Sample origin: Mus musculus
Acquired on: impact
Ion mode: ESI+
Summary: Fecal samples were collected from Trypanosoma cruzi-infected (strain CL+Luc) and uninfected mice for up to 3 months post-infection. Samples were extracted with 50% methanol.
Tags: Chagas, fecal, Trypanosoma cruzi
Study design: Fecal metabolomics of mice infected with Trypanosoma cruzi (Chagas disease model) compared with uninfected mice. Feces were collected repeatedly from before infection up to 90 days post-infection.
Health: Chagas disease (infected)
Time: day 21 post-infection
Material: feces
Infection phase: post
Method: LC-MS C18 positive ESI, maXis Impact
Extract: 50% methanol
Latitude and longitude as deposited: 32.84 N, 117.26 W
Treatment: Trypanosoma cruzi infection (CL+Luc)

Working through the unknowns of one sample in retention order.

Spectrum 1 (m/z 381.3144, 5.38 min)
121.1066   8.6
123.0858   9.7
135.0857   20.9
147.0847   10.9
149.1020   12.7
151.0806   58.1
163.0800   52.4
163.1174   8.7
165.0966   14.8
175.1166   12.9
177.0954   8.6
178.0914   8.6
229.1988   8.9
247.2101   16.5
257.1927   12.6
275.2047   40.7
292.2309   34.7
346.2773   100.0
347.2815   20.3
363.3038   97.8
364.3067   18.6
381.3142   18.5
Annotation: Best ion formula, uncertain: C22H41N2O3+. This scan alone may not settle the call.

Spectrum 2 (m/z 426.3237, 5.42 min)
107.0913   4.0
119.0914   3.2
133.1068   4.6
145.1064   6.0
147.1221   8.4
159.1219   6.5
161.1376   7.2
199.1523   4.8
207.1423   3.5
213.1690   8.3
227.1830   3.4
245.1575   8.1
247.1736   8.7
259.1735   3.7
261.1891   6.1
337.2557   5.3 C24H33O+ (loss of H11NO4)
355.2664   100.0 C24H35O2+ (loss of H9NO3)
356.2697   26.4
371.2607   6.7
373.2767   23.3 C24H37O3+ (loss of 2 H2O + NH3)
374.2800   6.4
411.2233   10.8
Annotation: Likely cholic acid, CC(CCC(=O)O)C1CCC2C3C(O)CC4CC(O)CCC4(C)C3CC(O)C12C or a close isomer (C24H40O5, [M+NH4]+). This scan alone may not settle the call.
Candidates for C24H40O5 [M+NH4]+, with the chance of each: cholic acid, CC(CCC(=O)O)C1CCC2C3C(O)CC4CC(O)CCC4(C)C3CC(O)C12C 0.09 | 1,3,12-Trihydroxycholan-24-oic acid, CC(CCC(=O)O)C1CCC2C3CCC4CC(O)CC(O)C4(C)C3CC(O)C12C 0.05 | CC(CCC(=O)O)C1CC(O)C2C3CCC4CC(O)CCC4(C)C3C(O)CC12C 0.03 | not listed 0.83

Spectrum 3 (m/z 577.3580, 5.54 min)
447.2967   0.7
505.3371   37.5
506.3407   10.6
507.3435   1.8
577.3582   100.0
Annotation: Likely formula C27H54O11 ([M+Na]+, ion C27H54NaO11+). Another ion of the same compound would help confirm this.

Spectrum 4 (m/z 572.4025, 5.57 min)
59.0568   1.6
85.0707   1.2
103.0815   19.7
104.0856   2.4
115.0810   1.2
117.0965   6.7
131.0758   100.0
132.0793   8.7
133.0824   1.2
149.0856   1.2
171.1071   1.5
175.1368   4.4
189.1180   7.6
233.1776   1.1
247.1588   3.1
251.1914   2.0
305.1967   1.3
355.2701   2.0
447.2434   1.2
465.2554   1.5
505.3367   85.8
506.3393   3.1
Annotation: The ion is C27H58NO11+. This scan alone may not settle the call. Much of the strong signal is not assigned to this ion.

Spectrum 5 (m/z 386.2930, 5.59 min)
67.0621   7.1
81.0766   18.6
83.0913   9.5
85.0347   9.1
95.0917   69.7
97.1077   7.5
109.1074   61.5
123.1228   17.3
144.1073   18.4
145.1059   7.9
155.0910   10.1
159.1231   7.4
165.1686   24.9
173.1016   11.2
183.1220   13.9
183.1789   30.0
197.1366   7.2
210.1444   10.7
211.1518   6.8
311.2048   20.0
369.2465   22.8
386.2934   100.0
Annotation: The ion is C21H40NO5+. This scan alone may not settle the call. Much of the strong signal is not assigned to this ion.

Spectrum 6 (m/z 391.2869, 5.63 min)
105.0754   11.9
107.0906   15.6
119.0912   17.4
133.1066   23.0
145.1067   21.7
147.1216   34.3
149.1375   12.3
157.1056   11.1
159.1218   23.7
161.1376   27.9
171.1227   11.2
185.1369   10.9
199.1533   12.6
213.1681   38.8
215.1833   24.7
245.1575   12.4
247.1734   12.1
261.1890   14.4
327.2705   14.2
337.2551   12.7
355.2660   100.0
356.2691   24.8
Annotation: The ion is C24H39O4+. This scan alone may not settle the call. Much of the strong signal is not assigned to this ion.

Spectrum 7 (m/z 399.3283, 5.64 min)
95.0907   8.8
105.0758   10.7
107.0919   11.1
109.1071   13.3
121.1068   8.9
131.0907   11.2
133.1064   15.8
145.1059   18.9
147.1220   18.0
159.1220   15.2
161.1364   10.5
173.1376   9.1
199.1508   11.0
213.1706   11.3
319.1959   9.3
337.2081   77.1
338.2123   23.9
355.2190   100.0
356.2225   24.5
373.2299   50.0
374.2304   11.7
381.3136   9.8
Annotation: Best ion formula, uncertain: C27H43O2+. Much of the strong signal is not assigned to this ion.

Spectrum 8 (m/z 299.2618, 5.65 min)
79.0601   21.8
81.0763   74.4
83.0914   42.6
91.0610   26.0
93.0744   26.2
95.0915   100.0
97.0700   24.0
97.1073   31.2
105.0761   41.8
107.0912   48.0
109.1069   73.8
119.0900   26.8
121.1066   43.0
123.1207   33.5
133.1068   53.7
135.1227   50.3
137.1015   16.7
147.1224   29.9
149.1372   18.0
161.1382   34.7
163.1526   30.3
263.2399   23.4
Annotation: Best ion formula, uncertain: C18H35O3+. Another ion of the same compound would help confirm this. Much of the strong signal is not assigned to this ion.

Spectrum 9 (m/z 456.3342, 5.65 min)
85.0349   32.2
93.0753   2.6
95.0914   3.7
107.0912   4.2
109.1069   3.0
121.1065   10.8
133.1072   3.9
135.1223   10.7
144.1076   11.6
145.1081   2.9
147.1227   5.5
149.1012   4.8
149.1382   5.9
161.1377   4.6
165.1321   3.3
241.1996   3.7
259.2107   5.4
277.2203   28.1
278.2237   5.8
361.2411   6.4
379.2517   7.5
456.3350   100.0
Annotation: Best ion formula, uncertain: C25H46NO6+.

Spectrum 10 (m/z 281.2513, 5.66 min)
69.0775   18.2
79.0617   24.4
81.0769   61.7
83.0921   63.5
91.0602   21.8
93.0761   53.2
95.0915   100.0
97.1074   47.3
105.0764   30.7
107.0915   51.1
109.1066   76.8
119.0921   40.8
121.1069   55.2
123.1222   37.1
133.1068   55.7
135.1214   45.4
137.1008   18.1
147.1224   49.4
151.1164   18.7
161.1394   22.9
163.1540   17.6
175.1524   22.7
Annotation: The ion is C18H33O2+. Much of the strong signal is not assigned to this ion.

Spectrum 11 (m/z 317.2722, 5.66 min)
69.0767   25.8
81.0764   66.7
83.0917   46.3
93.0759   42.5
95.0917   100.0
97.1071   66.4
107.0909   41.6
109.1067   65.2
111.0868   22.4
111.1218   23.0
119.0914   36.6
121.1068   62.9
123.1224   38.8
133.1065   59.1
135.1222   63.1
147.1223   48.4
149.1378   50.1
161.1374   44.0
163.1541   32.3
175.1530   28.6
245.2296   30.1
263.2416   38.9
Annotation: The ion is C18H37O4+. This scan alone may not settle the call. Much of the strong signal is not assigned to this ion.

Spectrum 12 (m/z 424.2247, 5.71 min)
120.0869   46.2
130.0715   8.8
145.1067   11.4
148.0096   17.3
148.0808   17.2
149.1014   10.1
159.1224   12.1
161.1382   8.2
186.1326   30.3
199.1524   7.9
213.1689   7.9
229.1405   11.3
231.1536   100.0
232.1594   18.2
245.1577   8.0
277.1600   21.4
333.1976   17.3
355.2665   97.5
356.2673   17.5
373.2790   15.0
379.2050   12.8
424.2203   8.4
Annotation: Best ion formula, uncertain: C24H30N3O4+. This scan alone may not settle the call. Much of the strong signal is not assigned to this ion.

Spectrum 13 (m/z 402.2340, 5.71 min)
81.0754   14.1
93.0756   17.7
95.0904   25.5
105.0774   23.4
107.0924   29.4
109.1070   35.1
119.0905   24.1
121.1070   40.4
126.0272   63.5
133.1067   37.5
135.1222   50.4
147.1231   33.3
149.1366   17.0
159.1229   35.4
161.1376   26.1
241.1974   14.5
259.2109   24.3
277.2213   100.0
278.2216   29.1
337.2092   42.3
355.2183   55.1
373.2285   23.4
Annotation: Best ion formula, uncertain: C20H36NO5S+.

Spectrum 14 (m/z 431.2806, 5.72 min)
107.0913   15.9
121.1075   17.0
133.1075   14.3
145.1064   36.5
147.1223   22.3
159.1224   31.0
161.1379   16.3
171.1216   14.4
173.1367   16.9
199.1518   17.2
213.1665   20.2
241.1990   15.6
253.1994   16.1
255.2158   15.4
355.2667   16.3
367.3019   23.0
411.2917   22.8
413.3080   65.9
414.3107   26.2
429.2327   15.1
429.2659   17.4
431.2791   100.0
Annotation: The ion is C24H40NaO5+. This scan alone may not settle the call. Much of the strong signal is not assigned to this ion.

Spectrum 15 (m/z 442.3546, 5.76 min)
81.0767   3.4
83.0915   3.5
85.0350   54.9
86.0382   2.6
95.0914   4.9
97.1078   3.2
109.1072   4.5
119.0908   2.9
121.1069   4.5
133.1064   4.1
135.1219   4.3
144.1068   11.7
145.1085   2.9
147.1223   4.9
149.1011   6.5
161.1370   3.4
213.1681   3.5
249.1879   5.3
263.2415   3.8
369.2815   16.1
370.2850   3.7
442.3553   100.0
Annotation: Best ion formula, uncertain: C25H48NO5+. This scan alone may not settle the call.

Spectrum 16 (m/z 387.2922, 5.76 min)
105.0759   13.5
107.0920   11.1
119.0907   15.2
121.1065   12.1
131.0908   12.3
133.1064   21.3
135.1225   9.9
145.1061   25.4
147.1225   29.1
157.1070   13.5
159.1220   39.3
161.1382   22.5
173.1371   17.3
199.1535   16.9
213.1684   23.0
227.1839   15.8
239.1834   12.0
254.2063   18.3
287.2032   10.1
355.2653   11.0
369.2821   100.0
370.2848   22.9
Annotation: The ion is C25H39O3+. This scan alone may not settle the call. Much of the strong signal is not assigned to this ion.

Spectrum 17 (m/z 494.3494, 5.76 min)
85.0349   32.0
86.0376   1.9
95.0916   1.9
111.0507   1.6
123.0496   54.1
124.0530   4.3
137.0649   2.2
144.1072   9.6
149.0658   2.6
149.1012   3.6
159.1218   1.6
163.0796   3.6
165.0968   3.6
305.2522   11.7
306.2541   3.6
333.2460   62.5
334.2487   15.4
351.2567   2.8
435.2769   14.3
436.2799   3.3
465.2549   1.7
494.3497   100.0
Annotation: Best ion formula, uncertain: C28H48NO6+. This scan alone may not settle the call.

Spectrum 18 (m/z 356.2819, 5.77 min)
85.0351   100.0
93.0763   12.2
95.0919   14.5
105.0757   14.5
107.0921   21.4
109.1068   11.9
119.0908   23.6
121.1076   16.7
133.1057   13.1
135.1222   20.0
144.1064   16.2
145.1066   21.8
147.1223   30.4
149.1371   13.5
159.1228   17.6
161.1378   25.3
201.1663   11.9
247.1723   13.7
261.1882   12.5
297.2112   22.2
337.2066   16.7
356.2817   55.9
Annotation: Best ion formula, uncertain: C20H38NO4+. Much of the strong signal is not assigned to this ion.

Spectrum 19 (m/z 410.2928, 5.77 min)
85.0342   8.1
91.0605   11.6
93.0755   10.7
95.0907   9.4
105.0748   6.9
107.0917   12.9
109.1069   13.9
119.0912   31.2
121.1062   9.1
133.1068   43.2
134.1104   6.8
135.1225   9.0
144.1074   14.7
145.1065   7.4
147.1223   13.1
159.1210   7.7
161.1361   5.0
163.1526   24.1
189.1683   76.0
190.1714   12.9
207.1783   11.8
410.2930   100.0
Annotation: Best ion formula, uncertain: C23H40NO5+. This scan alone may not settle the call.

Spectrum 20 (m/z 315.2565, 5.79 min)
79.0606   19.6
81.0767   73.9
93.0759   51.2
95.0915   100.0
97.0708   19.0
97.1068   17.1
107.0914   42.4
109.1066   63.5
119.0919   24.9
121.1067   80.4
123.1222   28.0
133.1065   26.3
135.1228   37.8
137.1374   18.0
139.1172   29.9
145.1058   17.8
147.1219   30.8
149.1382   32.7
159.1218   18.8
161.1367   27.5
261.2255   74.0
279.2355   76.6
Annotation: The ion is C18H35O4+. Another ion of the same compound would help confirm this. Much of the strong signal is not assigned to this ion.

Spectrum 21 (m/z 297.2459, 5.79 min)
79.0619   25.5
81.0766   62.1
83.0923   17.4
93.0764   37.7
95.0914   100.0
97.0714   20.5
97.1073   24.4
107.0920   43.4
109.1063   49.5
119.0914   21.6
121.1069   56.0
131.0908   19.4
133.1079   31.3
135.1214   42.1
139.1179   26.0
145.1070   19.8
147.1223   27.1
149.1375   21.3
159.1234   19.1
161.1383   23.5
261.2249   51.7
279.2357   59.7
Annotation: Best ion formula, uncertain: C18H33O3+. Much of the strong signal is not assigned to this ion.

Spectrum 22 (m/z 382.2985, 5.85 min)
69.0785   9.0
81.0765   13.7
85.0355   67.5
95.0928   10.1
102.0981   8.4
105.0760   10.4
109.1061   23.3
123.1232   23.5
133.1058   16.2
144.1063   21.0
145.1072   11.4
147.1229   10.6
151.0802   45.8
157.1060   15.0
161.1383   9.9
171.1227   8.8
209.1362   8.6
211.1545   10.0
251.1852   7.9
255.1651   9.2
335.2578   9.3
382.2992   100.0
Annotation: Best ion formula, uncertain: C22H40NO4+. This scan alone may not settle the call. Much of the strong signal is not assigned to this ion.
